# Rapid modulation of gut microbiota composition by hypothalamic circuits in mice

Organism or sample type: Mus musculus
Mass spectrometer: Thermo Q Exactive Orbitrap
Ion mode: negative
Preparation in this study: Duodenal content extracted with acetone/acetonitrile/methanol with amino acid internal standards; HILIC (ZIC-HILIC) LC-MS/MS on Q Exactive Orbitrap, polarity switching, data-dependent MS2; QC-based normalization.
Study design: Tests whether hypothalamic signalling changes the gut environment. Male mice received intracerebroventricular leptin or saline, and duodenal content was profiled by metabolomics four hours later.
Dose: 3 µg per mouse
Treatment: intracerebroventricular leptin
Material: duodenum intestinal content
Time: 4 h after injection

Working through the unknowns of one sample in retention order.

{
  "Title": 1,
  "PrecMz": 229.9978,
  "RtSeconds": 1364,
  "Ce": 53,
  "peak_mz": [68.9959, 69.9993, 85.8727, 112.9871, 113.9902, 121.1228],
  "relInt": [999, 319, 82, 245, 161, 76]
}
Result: Best ion formula, uncertain: C4H3F6O4-. What was isolated is the M+1 isotope of that ion.

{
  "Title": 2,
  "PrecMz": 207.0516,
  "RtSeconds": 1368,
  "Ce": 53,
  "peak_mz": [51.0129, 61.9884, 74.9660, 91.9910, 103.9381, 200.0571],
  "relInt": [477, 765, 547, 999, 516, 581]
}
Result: Best ion formula, uncertain: C7H11O7-. A better scan would help confirm this. Some main peaks are unassigned, so the spectrum may be mixed.

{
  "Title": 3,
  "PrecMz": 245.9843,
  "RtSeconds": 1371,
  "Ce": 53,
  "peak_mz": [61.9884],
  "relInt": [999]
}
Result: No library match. Tentative formulas, best first: C4H9NO7PS- (57% of fragment height).

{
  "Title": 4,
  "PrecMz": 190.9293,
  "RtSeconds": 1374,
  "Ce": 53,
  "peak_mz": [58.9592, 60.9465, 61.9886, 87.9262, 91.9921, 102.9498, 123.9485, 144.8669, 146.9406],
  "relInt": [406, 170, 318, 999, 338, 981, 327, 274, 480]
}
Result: Reads as inorganic or metal-containing ion.

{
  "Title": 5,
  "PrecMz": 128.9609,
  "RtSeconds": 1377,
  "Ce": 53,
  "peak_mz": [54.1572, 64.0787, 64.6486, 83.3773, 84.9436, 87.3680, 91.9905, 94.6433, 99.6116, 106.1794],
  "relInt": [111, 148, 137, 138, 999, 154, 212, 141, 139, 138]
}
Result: Reads as inorganic or metal-containing ion. A better scan would help confirm this. The spectrum may be mixed.

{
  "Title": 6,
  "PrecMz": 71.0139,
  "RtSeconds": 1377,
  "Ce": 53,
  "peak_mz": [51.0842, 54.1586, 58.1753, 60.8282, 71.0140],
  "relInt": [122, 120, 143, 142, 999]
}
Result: Composition C3H3O2-; not identified further. Another ion of the same compound would help confirm this.

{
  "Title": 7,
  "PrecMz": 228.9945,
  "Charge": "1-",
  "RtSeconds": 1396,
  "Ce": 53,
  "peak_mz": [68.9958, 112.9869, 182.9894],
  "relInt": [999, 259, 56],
  "label": ["CF3-", "", "C3HF6O2- loss of CH2O2"]
}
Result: Best ion formula, uncertain: C4H3F6O4-.

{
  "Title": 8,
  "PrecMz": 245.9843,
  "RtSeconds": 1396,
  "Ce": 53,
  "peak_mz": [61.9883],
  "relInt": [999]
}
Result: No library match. Tentative formulas, best first: C4H9NO7PS- (67% of fragment height).

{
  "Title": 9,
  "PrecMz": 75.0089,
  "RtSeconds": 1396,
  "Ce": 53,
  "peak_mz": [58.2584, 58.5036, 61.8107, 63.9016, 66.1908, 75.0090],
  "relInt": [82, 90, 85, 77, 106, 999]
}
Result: Composition C2H3O3-; not identified further. A better scan would help confirm this.

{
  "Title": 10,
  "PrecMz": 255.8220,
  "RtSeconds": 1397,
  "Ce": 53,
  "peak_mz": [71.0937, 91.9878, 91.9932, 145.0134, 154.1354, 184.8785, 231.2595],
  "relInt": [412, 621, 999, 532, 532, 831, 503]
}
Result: Reads as inorganic or metal-containing ion. A better scan would help confirm this.

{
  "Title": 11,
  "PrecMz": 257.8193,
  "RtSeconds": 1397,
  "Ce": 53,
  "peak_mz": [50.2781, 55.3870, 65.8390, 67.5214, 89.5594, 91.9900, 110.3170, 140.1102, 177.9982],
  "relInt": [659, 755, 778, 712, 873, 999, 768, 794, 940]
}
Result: Reads as inorganic or metal-containing ion. A better scan would help confirm this.

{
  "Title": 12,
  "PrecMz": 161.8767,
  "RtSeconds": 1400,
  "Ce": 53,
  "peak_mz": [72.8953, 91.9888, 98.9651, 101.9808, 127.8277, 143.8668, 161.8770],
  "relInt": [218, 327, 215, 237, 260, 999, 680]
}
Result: Reads as inorganic or metal-containing ion.

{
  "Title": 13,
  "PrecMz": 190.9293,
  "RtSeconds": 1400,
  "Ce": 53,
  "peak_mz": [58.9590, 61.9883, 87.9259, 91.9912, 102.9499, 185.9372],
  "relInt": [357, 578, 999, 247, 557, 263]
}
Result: Reads as inorganic or metal-containing ion.

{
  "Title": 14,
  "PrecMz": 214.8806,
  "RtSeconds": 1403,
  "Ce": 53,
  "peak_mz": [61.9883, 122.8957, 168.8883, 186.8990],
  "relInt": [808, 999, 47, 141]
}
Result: Reads as inorganic or metal-containing ion.

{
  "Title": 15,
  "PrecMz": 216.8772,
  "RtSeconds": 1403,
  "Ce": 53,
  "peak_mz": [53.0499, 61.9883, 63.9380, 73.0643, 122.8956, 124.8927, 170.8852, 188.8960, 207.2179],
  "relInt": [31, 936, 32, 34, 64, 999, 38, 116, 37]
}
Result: Reads as inorganic or metal-containing ion.

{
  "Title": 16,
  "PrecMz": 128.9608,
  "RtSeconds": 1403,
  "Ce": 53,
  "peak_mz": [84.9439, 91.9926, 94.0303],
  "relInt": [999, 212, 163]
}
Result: Reads as inorganic or metal-containing ion. A better scan would help confirm this. The spectrum may be mixed.

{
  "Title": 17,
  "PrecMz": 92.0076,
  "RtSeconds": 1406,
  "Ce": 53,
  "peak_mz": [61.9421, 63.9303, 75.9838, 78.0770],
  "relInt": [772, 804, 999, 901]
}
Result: Reads as inorganic or metal-containing ion.

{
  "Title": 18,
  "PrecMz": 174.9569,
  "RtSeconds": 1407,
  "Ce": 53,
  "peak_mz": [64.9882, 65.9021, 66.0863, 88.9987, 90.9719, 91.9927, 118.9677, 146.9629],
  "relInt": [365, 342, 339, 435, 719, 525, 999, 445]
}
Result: Reads as inorganic or metal-containing ion.

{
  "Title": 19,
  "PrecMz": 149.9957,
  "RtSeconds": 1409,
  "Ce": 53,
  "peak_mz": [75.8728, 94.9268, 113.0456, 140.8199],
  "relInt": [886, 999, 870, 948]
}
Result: Reads as inorganic or metal-containing ion.

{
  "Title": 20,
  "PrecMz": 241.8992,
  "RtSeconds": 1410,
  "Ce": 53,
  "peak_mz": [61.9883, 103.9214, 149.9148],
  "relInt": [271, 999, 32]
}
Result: Reads as inorganic or metal-containing ion.

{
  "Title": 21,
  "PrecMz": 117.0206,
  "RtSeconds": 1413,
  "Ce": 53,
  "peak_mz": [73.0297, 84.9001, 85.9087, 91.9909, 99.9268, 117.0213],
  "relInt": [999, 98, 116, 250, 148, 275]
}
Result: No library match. Formula: undetermined. Precursor loses CO2 to 73.0297. By mass alone: 73.0297 C3H5O2-.

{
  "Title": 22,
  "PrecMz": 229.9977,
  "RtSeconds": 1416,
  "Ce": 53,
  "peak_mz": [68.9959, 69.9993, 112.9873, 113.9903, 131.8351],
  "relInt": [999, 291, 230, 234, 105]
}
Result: Best ion formula, uncertain: C4H3F6O4-. What was isolated is the M+1 isotope of that ion.

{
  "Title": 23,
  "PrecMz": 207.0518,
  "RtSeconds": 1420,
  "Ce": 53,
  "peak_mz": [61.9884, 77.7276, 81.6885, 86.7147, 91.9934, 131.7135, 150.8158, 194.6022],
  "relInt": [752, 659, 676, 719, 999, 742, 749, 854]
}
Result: Best ion formula, uncertain: C7H11O7-. A better scan would help confirm this. Some main peaks are unassigned, so the spectrum may be mixed.

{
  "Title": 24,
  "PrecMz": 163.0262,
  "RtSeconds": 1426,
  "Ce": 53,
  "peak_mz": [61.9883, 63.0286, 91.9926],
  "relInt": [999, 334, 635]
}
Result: Best ion formula, uncertain: C6H3N4O2-. The spectrum may be mixed.

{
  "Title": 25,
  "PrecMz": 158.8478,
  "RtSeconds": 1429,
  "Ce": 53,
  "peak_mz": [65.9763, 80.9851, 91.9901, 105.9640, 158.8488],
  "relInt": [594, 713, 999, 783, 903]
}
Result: Reads as inorganic or metal-containing ion.
